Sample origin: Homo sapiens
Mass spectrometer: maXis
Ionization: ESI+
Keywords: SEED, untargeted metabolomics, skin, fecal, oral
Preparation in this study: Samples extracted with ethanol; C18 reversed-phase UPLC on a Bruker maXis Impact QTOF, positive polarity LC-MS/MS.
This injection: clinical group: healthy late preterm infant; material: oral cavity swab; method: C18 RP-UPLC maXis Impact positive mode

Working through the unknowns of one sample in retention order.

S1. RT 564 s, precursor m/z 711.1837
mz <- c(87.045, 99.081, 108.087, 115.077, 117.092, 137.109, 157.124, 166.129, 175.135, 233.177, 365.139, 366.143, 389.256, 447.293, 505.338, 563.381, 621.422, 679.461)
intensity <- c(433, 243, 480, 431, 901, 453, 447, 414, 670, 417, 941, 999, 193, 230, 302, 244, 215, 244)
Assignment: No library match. No confident formula. Small ions: 157.124 C9H17O2+, 137.109 C8H13N2+, 87.045 C4H7O2+.

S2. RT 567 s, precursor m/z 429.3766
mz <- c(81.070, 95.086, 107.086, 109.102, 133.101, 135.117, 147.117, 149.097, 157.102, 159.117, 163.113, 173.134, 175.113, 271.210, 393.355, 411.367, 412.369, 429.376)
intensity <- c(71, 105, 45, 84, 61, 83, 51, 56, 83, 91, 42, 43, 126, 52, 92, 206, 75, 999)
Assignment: Tentatively CCC(CCC(C)C1CCC2C3C(=O)C=C4CC(O)CCC4(C)C3CCC12C)C(C)C or a related isomer (C29H48O2, [M+H]+). Class: Steroids and steroid derivatives. Confidence 0.51.
Annotated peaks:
- 81.070 C6H9+
- 95.086 C7H11+
- 107.086 C8H11+
- 109.102 C8H13+
- 133.101 C10H13+
- 135.117 C10H15+
- 147.117 C11H15+
- 149.097 C10H13O+
- 157.102 C12H13+
- 159.117 C12H15+
- 163.113 C11H15O+
- 173.134 C13H17+
- 175.113 C12H15O+
- 393.355 C29H45+ (2 H2O lost)
- 411.367 C29H47O+ (H2O lost)
- 429.376 C29H49O2+ precursor
Ranked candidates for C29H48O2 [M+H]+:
- CCC(CCC(C)C1CCC2C3C(=O)C=C4CC(O)CCC4(C)C3CCC12C)C(C)C: 24%
- 6alpha-hydroxystigmast-4-en-3-one, CCC(CCC(C)C1CCC2C3CC(O)C4=CC(=O)CCC4(C)C3CCC12C)C(C)C: 10%
- CCC(CCC(C)C1CCC2C3C(C=O)=C4CC(O)CCC4(C)C3CCC12C)C(C)C: 5%
- none of these: 61%

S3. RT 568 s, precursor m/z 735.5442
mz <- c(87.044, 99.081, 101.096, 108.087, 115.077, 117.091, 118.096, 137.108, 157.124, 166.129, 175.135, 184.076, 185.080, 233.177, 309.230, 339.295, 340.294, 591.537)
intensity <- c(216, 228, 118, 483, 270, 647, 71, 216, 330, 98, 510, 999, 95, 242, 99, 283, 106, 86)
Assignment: Ion formula probably C42H76N2O6P+. This scan alone may not settle the call. Confidence 0.88.
Annotated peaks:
- 87.044 C4H7O2+
- 99.081 C6H11O+
- 101.096 C6H13O+
- 115.077 C6H11O2+
- 117.091 C6H13O2+
- 157.124 C9H17O2+
- 184.076 C12H10NO+

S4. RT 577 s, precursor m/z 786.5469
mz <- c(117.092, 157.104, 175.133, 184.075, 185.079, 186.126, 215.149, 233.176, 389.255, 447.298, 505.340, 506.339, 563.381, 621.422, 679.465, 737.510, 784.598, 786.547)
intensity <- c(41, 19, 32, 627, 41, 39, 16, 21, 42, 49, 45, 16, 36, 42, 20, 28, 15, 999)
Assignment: Ion formula probably C44H78NNaO7P+. Another ion of the same compound would help confirm this. Confidence 0.74.
Annotated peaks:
- 117.092 C6H13O2+
- 175.133 C9H19O3+
- 786.547 C44H78NNaO7P+ precursor

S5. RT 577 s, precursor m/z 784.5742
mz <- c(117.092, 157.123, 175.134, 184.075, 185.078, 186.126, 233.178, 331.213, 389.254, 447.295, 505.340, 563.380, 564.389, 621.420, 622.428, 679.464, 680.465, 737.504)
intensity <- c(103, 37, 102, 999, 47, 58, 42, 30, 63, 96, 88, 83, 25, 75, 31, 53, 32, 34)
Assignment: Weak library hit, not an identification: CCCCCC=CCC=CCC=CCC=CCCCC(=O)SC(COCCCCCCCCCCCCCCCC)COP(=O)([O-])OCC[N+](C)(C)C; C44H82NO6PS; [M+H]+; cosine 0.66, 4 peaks. No confident formula.

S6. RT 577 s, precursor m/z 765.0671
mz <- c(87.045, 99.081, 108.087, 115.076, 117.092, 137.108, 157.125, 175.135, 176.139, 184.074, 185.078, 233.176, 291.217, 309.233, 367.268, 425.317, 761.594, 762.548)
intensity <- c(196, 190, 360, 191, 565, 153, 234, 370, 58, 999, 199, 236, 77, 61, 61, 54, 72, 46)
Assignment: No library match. No confident formula. Small ions: 137.108 C8H13N2+, 87.045 C4H7O2+.

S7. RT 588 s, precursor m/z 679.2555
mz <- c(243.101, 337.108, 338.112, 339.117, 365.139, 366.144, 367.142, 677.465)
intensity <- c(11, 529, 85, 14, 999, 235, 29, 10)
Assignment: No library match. Candidate ion formulas, none certain: C33H43O15+ 0.17; C40H39O10+ 0.09.

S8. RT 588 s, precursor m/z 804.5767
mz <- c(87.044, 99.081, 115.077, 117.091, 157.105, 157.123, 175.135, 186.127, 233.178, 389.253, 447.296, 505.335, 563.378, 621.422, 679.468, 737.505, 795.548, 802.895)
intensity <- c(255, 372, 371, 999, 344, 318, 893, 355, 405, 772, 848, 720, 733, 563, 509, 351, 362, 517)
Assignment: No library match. No confident formula. Small ions: 115.077 C6H11O2+, 87.044 C4H7O2+.

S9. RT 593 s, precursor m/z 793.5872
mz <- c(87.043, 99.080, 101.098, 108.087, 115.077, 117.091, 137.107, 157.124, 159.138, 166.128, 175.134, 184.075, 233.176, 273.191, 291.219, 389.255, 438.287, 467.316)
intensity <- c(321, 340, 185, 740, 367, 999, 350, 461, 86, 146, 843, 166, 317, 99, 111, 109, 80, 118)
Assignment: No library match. No confident formula. Small ions: 101.098 C6H13O+, 87.043 C4H7O2+.

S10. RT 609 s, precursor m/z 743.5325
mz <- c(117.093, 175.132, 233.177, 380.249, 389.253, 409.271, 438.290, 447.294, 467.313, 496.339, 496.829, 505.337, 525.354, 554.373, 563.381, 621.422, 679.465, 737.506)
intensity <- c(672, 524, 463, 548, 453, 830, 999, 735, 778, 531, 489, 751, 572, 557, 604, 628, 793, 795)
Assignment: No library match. No confident formula. Small ions: 117.093 C6H13O2+.

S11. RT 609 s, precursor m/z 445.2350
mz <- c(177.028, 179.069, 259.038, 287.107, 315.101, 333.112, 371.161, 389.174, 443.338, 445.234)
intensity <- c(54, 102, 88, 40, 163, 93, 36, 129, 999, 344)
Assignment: Ion formula probably C20H39NaO7P+. Another ion of the same compound would help confirm this. Much of the strong signal is not assigned to this ion.

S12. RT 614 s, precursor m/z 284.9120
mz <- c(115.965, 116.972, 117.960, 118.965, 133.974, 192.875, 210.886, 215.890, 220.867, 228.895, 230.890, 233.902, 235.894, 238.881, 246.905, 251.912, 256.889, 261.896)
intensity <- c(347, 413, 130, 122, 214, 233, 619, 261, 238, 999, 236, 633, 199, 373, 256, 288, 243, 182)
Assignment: Reads as inorganic or metal-containing ion. Confidence 0.80.

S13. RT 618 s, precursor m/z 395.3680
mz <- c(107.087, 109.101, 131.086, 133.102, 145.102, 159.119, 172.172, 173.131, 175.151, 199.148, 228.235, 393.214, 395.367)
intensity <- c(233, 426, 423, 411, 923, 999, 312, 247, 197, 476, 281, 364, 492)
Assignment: C29H47+; most likely C29H50O2 as [M+H-2H2O]+. No structure assigned. Class: Steroids and steroid derivatives. This scan alone may not settle the call. Confidence 0.81.
Annotated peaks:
- 107.087 C8H11+
- 109.101 C8H13+
- 131.086 C10H11+
- 133.102 C10H13+
- 145.102 C11H13+
- 173.131 C13H17+
- 199.148 C15H19+
- 395.367 C29H47+ precursor

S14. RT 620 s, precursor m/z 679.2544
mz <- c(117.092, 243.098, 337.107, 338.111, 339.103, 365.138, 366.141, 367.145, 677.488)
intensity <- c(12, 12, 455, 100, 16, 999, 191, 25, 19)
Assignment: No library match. Candidate ion formulas, none certain: C40H39O10+ 0.19.

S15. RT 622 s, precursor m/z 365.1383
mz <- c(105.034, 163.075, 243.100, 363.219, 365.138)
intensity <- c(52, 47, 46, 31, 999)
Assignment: Ion formula probably C20H22NaO5+. This scan alone may not settle the call. Confidence 0.80.
Annotated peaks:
- 105.034 C7H5O+
- 163.075 C10H11O2+
- 365.138 C20H22NaO5+ precursor

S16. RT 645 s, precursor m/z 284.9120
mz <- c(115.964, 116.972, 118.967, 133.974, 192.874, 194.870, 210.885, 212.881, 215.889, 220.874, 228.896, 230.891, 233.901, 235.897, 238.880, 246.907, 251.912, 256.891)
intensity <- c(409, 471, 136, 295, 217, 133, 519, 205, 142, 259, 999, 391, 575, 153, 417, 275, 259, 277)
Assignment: Reads as inorganic or metal-containing ion. Confidence 0.80.

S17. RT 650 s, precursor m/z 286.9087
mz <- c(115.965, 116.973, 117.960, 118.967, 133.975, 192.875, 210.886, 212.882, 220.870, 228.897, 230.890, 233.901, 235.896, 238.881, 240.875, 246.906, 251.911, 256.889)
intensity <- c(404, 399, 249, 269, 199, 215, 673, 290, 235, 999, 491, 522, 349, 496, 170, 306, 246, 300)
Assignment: Reads as inorganic or metal-containing ion. Confidence 0.80.

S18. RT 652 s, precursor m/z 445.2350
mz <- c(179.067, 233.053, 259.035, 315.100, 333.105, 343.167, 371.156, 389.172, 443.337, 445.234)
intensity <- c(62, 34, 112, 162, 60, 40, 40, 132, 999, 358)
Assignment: Ion formula probably C20H39NaO7P+.

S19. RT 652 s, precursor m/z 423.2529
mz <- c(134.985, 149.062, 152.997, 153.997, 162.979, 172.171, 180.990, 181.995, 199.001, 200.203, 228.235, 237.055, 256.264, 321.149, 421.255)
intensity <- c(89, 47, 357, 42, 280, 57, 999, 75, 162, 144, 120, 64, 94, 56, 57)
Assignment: [M+H]+ of C20H39O7P; best candidate, uncertain: dibutyl 2-dibutoxyphosphorylbutanedioate, CCCCOC(=O)CC(C(=O)OCCCC)P(=O)(OCCCC)OCCCC. Confidence 0.61.
Annotated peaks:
- 134.985 C3H4O4P+
- 162.979 C4H4O5P+
- 180.990 C4H6O6P+
- 237.055 C8H14O6P+
- 321.149 C14H26O6P+
Ranked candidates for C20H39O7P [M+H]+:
- dibutyl 2-dibutoxyphosphorylbutanedioate, CCCCOC(=O)CC(C(=O)OCCCC)P(=O)(OCCCC)OCCCC: 61%
- none of these: 39%

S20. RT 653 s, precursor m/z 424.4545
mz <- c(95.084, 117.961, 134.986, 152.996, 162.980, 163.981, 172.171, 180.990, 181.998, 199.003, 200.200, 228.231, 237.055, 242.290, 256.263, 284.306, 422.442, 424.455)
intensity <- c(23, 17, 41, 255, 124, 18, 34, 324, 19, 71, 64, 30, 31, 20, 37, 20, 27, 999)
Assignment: The ion is C28H58NO+. This scan alone may not settle the call.

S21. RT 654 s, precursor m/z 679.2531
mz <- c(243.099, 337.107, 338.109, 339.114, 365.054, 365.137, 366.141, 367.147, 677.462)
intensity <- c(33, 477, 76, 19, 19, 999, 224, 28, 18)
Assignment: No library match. Candidate ion formulas, none certain: C40H39O10+ 0.14.

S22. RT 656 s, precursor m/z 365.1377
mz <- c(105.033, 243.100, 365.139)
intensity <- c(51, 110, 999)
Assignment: The ion is C20H22NaO5+. This scan alone may not settle the call. Confidence 0.91.
Annotated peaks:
- 105.033 C7H5O+
- 365.139 C20H22NaO5+ precursor

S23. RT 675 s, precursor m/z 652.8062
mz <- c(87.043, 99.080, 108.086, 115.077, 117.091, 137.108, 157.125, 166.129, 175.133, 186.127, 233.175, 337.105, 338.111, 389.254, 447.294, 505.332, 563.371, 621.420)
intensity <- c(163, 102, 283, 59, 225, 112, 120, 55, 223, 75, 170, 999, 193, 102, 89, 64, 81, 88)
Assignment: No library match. No confident formula. Small ions: 137.108 C8H13N2+, 115.077 C6H11O2+, 87.043 C4H7O2+.

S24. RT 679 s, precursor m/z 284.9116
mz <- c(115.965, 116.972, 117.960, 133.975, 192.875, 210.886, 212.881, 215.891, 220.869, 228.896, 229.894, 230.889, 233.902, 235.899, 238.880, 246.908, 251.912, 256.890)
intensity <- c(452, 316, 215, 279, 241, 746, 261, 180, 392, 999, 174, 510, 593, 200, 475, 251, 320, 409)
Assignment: Reads as inorganic or metal-containing ion. Confidence 0.80.

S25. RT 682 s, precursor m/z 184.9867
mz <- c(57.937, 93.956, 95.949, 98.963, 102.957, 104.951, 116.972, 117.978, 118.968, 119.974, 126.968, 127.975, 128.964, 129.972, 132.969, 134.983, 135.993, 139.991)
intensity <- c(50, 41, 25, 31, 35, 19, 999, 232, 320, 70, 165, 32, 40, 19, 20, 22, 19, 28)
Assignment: Reads as inorganic or metal-containing ion. Confidence 0.80.
